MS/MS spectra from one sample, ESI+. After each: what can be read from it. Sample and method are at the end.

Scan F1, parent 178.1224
strong (>30%): 119.049 [C8H7O+ (loss of C3H9N)] 178.125 [precursor]
medium (5-30%): 91.055 [C7H7+ (loss of C4H9NO)] 137.071 155.975 161.071 163.050 172.952 174.985
weak (<5%): 88.022 94.066 105.035 [C7H5O+ (loss of C4H11N)] 106.066 109.077 120.053 121.067 [C8H9O+ (loss of C3H7N)] 123.093 132.103 132.960 133.077 134.062 135.057 135.093 141.960 149.071 154.944 159.094 160.097
Interpretation: Tentative composition C11H16NO+. RT 1.5 min.

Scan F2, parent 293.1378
strong (>30%): 293.137 [precursor]
medium (5-30%): 159.055
weak (<5%): 87.045 103.040 103.077 111.044 125.108 [C7H13N2+] 142.087 146.029 149.073 [C8H9N2O+] 153.034 214.897 276.103
Interpretation: Ion C15H18N4NaO+, likely [M+Na]+ of C15H18N4O; structure open. Class: Benzene and substituted derivatives. This ion alone may not settle the call. RT 1.5 min.

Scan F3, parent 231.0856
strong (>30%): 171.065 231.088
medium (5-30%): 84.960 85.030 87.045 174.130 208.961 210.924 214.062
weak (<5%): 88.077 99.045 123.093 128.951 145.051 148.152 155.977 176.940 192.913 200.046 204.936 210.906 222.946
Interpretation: Neutral losses: NH3 to 214.062, C2H4O2 to 171.065, C6H10O4 to 85.030. Low-mass fragments fit 123.093 C7H11N2+, 87.045 C4H7O2+, 85.030 C4H5O2+. No confident formula. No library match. RT 1.5 min.

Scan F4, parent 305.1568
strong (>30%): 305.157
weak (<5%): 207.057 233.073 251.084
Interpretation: Tentative composition C12H26NaO7+. A better scan would help confirm this. RT 1.5 min.

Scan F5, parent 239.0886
strong (>30%): 89.060 [C4H9O2+] 133.086 221.138 239.089 [precursor]
medium (5-30%): 90.064 125.017 134.091 178.061 194.947 217.963 221.067
weak (<5%): 84.961 87.045 [C4H7O2+] 100.077 107.071 114.093 149.073 151.098 167.082 179.067 192.950 193.949 195.125 200.922 216.894 217.018 218.932 222.146
Interpretation: Tentatively Lactone G (AA-DEG), O=C1CCCCC(=O)OCCOCCO1 (C10H16O5, [M+Na]+). This ion alone may not settle the call. RT 1.5 min.

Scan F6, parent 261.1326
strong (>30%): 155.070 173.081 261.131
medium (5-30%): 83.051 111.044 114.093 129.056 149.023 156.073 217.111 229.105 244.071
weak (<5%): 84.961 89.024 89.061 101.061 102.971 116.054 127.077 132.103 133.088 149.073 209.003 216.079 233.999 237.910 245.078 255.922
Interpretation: Probably not a sample metabolite as such: magnesium adduct ion, MgC12H19N3O2+. RT 1.5 min.

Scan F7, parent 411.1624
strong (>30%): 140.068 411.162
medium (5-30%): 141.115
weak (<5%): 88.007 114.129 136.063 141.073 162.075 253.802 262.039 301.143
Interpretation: The ion is C18H28NaO9+. This ion alone may not settle the call. RT 1.6 min.

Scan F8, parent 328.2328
strong (>30%): 89.060 [C4H9O2+] 133.086 283.175 [C12H27O7+ (loss of C2H7N)]
medium (5-30%): 87.045 [C4H7O2+] 103.041 [C4H7O3+] 123.093 177.114 [C8H17O4+] 284.184
weak (<5%): 96.976 103.077 107.071 163.068 195.124 306.894
Interpretation: Tentatively CCOCCOCCOCCOCCOCCOCCO (C14H30O7, [M+NH4]+). RT 1.6 min.
Possible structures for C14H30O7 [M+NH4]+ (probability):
- CCOCCOCCOCCOCCOCCOCCO: 0.61
- something else: 0.39

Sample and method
Sample origin: Homo sapiens
Mass spectrometer: Q Exactive
Preparation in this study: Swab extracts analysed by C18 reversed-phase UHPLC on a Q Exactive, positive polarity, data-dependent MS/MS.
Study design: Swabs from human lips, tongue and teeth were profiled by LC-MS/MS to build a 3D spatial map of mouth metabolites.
Material: mouth swab
Method: C18 RP-UHPLC, Q Exactive, positive mode
Study: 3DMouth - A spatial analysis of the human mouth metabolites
Tags: Human, Swab, Mouth, Teeth
